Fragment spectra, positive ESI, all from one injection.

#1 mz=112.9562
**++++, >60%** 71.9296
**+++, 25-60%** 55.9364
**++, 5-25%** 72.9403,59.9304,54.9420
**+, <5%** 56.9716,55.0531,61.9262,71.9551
Reads as inorganic or metal-containing ion. Estimated probability 0.80. Observed at 40.4 min.

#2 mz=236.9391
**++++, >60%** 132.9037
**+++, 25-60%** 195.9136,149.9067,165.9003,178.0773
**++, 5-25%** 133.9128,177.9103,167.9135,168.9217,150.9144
Reads as inorganic or metal-containing ion. Estimated probability 0.80. Observed at 40.4 min.

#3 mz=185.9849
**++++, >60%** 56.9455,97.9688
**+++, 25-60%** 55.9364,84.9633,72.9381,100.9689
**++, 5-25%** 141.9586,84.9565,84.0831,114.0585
Reads as inorganic or metal-containing ion. Estimated probability 0.80. Observed at 40.3 min.

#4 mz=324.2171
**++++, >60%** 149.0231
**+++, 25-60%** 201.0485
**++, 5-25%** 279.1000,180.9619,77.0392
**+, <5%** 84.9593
Likely formula C18H26O4 ([M+NH4]+, ion C18H30NO4+). Class: Benzene and substituted derivatives. Estimated probability 0.84. Observed at 40.6 min.
Peak formulas, by exact mass: 149.0231 C8H5O3+; 77.0392 C6H5+
Structure candidates for C18H26O4 [M+NH4]+, most likely first: Dipentyl phthalate, CCCCCOC(=O)c1ccccc1C(=O)OCCCCC 30%; Diisopentyl phthalate, CC(C)CCOC(=O)c1ccccc1C(=O)OCCC(C)C 5%; Monoisodecyl phthalate, CC(C)CCCCCCCOC(=O)c1ccccc1C(=O)O 5%; CCC(C)COC(=O)c1ccccc1C(=O)OCC(C)CC 4%; something else 56%

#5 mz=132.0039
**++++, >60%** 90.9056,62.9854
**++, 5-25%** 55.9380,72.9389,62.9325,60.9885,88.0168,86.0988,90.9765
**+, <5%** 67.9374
Reads as inorganic or metal-containing ion. Estimated probability 0.80. Observed at 40.3 min.

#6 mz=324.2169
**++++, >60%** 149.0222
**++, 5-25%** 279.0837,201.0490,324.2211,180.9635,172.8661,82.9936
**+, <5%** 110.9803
Composition C18H30NO4+; not identified further. A better scan would help confirm this. Observed at 40.7 min.

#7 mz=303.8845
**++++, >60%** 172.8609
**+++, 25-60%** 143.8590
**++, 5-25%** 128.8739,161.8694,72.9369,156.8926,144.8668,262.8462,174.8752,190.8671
Reads as inorganic or metal-containing ion. Estimated probability 0.80. Observed at 40.3 min.

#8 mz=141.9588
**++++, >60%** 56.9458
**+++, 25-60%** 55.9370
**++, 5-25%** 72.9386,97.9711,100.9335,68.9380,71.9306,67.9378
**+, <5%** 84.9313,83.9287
Reads as inorganic or metal-containing ion. Estimated probability 0.80. Observed at 40.4 min.

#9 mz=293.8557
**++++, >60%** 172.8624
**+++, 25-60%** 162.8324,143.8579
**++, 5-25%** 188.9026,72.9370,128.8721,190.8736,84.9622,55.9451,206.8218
Reads as inorganic or metal-containing ion. Estimated probability 0.80. Observed at 40.4 min.

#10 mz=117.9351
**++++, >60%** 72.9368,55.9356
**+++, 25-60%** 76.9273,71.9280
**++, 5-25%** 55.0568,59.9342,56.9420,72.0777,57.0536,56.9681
Reads as inorganic or metal-containing ion. Estimated probability 0.80. Observed at 40.3 min.

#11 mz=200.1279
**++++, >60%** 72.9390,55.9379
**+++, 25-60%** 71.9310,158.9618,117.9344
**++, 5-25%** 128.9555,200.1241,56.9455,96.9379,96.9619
Best ion formula, uncertain: C10H18NO3+. This ion alone may not settle the call. Some main peaks are unassigned, so the spectrum may be mixed. Observed at 40.3 min.

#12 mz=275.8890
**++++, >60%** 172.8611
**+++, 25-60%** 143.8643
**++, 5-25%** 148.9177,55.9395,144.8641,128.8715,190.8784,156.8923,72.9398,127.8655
Reads as inorganic or metal-containing ion. Estimated probability 0.80. Observed at 40.4 min.

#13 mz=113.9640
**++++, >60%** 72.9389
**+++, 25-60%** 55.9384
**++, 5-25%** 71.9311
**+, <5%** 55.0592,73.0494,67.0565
Reads as inorganic or metal-containing ion. Estimated probability 0.80. Observed at 40.3 min.

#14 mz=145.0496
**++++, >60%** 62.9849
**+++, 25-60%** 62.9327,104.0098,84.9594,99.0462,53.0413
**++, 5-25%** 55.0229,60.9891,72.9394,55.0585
Composition C6H9O4+; not identified further. Some main peaks are unassigned, so the spectrum may be mixed. Observed at 40.4 min.

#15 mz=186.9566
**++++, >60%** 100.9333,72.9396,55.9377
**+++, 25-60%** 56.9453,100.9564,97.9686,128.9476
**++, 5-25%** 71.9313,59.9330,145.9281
Reads as inorganic or metal-containing ion. Estimated probability 0.80. Observed at 40.3 min.

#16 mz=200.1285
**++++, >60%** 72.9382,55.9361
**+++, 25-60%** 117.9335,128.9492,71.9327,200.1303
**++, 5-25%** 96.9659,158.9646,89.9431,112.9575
Best ion formula, uncertain: C10H18NO3+. This ion alone may not settle the call. Some main peaks are unassigned, so the spectrum may be mixed. Observed at 40.4 min.

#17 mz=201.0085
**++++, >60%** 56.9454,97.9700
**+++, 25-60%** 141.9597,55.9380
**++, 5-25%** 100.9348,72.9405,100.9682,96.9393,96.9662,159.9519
Reads as inorganic or metal-containing ion. Estimated probability 0.80. Observed at 40.4 min.

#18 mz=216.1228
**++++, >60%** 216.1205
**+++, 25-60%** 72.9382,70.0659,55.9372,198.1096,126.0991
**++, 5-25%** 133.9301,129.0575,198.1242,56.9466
Mass differences fit C6H10O4 to 70.0659. Small ions: 70.0659 C4H8N+. Observed at 40.5 min.

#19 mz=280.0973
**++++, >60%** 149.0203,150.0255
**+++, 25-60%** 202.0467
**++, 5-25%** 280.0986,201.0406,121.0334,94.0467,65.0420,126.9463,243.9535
Best ion formula, uncertain: C18H16OP+. What was isolated is the M+1 isotope of that ion. Observed at 40.4 min.

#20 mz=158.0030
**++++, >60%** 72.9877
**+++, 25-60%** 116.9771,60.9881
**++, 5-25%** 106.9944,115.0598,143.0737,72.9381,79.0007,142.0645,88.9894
Reads as inorganic or metal-containing ion. Estimated probability 0.80. Observed at 40.3 min.

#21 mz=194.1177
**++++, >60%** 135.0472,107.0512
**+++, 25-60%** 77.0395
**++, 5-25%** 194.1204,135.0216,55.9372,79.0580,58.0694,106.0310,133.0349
Composition C11H16NO2+; not identified further. A better scan would help confirm this. Some main peaks are unassigned, so the spectrum may be mixed. Observed at 40.3 min.

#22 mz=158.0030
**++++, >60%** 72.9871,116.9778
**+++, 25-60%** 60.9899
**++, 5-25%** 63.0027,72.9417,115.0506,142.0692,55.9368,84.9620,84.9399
Reads as inorganic or metal-containing ion. Estimated probability 0.80. Observed at 40.3 min.

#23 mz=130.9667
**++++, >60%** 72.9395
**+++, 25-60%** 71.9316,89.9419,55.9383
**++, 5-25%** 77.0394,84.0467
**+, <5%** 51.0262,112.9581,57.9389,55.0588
Reads as inorganic or metal-containing ion. Estimated probability 0.80. Observed at 40.4 min.

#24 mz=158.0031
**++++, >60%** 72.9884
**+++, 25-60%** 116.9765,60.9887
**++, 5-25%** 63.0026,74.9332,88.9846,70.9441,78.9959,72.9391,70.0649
Reads as inorganic or metal-containing ion. Estimated probability 0.80. Observed at 40.4 min.

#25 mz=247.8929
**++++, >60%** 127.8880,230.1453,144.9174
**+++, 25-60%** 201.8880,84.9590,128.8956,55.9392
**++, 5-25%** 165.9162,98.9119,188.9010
Reads as inorganic or metal-containing ion. A better scan would help confirm this. Estimated probability 0.77. Observed at 40.3 min.

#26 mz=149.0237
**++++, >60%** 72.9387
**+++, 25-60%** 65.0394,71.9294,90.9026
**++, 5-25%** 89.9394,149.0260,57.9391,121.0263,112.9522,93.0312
Composition C8H5O3+; not identified further. Some main peaks are unassigned, so the spectrum may be mixed. Observed at 40.5 min.

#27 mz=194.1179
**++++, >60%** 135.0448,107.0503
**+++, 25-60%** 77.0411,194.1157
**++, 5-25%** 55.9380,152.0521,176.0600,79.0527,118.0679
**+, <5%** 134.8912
Mass differences fit C3H9N to 135.0448. Small ions: 107.0503 C7H7O+. Observed at 40.5 min.

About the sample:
Source given for the study: vinegar
Acquired on: Agilent 5977B,  TripleTOF5600
Material: commercial vinegar
Data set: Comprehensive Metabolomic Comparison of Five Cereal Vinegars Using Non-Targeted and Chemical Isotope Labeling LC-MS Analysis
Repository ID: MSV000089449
